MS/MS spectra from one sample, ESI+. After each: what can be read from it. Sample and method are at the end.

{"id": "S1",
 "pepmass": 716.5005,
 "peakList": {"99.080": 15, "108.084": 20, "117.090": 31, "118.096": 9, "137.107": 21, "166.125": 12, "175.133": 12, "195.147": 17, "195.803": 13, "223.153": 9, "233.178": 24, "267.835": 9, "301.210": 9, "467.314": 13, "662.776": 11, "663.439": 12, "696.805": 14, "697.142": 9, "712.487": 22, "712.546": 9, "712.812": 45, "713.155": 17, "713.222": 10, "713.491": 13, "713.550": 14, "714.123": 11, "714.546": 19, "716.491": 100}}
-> Fragments with one fitting formula: 137.107 C8H13N2+, 99.080 C6H11O+. No formula scored well. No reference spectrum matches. Observed at 9.5 min.

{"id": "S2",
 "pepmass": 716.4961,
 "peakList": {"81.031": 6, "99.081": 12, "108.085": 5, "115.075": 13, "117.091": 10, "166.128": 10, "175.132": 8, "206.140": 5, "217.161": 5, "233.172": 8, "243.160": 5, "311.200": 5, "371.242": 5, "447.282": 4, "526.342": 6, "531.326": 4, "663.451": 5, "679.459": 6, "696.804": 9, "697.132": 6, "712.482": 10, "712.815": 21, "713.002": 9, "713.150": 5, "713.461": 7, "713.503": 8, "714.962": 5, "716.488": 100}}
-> Fragments with one fitting formula: 117.091 C6H13O2+, 115.075 C6H11O2+. No formula scored well. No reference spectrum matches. Observed at 9.5 min.

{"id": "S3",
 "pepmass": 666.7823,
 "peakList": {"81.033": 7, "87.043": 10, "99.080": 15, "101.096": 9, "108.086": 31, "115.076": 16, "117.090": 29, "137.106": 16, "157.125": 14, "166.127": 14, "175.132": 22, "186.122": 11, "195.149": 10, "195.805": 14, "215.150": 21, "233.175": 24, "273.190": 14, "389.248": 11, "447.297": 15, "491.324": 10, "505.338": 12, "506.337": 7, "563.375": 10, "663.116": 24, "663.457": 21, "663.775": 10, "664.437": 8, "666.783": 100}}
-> Fragments with one fitting formula: 115.076 C6H11O2+, 101.096 C6H13O+, 99.080 C6H11O+, 87.043 C4H7O2+. No formula scored well. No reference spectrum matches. Observed at 9.5 min.

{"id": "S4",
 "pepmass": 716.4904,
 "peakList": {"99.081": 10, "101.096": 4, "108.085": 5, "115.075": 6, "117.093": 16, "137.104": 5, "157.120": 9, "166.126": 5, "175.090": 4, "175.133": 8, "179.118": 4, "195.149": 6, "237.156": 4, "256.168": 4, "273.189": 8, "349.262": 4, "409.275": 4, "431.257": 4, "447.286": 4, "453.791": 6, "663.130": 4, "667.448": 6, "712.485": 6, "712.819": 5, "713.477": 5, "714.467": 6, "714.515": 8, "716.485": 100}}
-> Fragments with one fitting formula: 115.075 C6H11O2+, 101.096 C6H13O+, 99.081 C6H11O+. No formula scored well. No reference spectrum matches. Observed at 9.5 min.

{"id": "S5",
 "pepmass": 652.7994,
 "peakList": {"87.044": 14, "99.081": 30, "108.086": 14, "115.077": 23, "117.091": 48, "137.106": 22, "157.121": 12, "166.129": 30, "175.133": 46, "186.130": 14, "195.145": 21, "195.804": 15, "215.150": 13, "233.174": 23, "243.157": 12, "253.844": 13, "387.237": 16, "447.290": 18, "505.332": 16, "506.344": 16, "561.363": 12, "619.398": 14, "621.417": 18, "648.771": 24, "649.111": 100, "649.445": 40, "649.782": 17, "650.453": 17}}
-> Fragments with one fitting formula: 117.091 C6H13O2+, 99.081 C6H11O+, 87.044 C4H7O2+. No formula scored well. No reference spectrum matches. Observed at 9.5 min.

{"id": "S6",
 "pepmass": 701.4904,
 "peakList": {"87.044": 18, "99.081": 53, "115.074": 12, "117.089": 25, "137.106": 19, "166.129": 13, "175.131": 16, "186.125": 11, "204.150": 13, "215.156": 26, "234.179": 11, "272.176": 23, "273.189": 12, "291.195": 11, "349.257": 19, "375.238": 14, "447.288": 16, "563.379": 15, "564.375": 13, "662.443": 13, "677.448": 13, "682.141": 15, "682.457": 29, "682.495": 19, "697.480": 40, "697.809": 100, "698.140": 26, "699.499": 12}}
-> Fragments with one fitting formula: 99.081 C6H11O+, 87.044 C4H7O2+. No formula scored well. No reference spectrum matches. Observed at 9.5 min.

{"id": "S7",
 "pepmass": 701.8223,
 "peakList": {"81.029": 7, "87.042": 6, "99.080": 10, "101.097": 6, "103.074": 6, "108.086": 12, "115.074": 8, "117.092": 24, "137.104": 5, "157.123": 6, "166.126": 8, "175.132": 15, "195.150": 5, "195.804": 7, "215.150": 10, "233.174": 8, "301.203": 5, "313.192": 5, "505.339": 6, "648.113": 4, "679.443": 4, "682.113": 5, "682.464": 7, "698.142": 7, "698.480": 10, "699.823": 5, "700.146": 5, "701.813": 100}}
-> Fragments with one fitting formula: 157.123 C9H17O2+. No formula scored well. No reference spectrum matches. Observed at 9.6 min.

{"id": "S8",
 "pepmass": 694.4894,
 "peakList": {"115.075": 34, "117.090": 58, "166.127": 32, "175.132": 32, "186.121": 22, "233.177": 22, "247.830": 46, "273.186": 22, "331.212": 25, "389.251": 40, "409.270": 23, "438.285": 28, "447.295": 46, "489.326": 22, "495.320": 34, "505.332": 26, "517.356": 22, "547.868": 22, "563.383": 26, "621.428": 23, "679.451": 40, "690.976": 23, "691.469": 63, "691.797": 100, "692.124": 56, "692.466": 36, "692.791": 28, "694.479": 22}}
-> Fragments with one fitting formula: 115.075 C6H11O2+. No formula scored well. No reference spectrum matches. Observed at 9.6 min.

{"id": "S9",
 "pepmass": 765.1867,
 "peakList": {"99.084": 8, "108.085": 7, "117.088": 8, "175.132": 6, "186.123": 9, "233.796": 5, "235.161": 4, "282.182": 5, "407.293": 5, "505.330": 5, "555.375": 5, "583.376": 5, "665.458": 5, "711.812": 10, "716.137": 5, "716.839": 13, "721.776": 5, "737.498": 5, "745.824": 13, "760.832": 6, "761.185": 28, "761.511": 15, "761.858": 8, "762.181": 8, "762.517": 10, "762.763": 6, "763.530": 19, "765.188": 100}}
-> Ion formula probably C32H38NaO20+. A better scan would help confirm this. Observed at 9.6 min.

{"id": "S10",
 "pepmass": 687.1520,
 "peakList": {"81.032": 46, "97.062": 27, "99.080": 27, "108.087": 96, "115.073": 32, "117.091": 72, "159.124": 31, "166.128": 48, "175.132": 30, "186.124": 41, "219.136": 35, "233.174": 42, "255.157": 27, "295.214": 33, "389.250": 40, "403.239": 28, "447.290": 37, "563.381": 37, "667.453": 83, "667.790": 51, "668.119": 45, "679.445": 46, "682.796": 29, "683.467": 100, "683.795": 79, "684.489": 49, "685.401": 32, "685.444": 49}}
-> Fragments with one fitting formula: 117.091 C6H13O2+, 99.080 C6H11O+. No formula scored well. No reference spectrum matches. Observed at 9.6 min.

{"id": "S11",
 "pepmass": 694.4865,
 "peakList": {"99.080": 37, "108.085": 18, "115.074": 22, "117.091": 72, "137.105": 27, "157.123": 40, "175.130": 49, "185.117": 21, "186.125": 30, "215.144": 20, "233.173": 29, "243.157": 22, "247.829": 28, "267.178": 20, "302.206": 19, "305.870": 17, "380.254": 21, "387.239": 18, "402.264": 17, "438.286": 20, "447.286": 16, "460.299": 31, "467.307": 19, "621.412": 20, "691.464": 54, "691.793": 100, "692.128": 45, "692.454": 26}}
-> Fragments with one fitting formula: 99.080 C6H11O+. No formula scored well. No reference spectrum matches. Observed at 9.6 min.

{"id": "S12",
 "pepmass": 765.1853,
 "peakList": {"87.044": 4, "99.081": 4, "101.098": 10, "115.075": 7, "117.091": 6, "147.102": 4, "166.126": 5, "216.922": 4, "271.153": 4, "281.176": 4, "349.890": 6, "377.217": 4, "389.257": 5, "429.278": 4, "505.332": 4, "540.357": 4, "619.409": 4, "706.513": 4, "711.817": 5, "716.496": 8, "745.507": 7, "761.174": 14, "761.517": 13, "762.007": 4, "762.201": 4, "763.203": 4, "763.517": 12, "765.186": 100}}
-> Ion formula probably C32H38NaO20+. A better scan would help confirm this. Observed at 9.6 min.

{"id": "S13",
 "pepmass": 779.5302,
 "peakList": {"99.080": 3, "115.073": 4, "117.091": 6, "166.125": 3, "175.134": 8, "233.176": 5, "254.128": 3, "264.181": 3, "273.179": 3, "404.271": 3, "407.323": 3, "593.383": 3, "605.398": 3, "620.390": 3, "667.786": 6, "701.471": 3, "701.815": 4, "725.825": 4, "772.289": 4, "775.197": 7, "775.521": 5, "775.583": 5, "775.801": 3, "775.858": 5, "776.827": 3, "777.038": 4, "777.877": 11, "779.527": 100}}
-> Fragments with one fitting formula: 117.091 C6H13O2+, 99.080 C6H11O+. No formula scored well. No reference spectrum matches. Observed at 9.6 min.

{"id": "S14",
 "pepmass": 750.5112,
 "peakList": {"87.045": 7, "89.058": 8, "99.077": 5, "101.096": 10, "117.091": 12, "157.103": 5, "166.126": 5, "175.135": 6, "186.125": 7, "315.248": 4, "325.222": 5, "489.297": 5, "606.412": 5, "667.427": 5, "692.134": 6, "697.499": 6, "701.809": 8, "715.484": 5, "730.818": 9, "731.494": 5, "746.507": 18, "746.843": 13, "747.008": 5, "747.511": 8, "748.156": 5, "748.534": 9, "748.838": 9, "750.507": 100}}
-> Fragments with one fitting formula: 117.091 C6H13O2+, 101.096 C6H13O+. No formula scored well. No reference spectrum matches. Observed at 9.6 min.

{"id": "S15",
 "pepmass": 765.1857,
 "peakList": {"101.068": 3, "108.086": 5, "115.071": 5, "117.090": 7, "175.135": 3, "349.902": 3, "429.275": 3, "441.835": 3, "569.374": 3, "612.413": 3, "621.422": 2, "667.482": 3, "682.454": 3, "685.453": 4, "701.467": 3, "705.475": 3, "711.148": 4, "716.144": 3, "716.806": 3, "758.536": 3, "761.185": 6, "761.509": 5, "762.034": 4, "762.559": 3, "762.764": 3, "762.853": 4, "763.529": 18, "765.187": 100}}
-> Ion formula probably C32H38NaO20+. A better scan would help confirm this. Observed at 9.6 min.

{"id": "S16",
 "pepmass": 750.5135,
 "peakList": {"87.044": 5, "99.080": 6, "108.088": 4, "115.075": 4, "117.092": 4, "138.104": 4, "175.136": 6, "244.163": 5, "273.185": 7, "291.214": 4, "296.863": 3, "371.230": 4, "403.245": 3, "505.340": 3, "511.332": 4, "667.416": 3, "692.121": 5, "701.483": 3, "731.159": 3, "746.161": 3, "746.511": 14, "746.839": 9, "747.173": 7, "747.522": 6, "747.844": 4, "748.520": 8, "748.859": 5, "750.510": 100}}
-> Fragments with one fitting formula: 99.080 C6H11O+, 87.044 C4H7O2+. No formula scored well. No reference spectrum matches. Observed at 9.6 min.

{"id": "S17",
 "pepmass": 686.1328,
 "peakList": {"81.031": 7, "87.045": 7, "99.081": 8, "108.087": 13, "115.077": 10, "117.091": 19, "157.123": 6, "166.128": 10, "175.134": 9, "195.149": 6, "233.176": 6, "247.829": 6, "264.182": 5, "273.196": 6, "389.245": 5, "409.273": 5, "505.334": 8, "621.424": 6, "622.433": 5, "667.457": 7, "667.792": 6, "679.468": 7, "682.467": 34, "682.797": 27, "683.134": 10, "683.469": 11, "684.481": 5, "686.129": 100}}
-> Fragments with one fitting formula: 117.091 C6H13O2+, 99.081 C6H11O+. No formula scored well. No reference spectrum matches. Observed at 9.7 min.

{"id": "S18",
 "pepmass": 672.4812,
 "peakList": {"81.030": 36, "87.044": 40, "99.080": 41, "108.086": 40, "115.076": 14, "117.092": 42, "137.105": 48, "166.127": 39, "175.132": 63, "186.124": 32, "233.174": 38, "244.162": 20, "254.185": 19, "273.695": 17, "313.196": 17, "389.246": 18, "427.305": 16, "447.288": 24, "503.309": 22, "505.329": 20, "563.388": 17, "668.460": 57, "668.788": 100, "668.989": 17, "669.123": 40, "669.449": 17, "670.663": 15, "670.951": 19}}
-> Fragments with one fitting formula: 115.076 C6H11O2+, 87.044 C4H7O2+. No formula scored well. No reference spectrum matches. Observed at 9.7 min.

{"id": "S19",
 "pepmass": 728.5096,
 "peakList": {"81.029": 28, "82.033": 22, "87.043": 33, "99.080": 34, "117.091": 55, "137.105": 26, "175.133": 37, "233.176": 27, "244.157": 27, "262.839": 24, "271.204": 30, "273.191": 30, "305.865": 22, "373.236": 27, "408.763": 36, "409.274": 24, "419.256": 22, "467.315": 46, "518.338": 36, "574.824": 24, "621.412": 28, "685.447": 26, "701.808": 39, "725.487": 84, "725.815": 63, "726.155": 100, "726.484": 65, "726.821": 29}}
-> Fragments with one fitting formula: 117.091 C6H13O2+, 87.043 C4H7O2+. No formula scored well. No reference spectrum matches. Observed at 9.7 min.
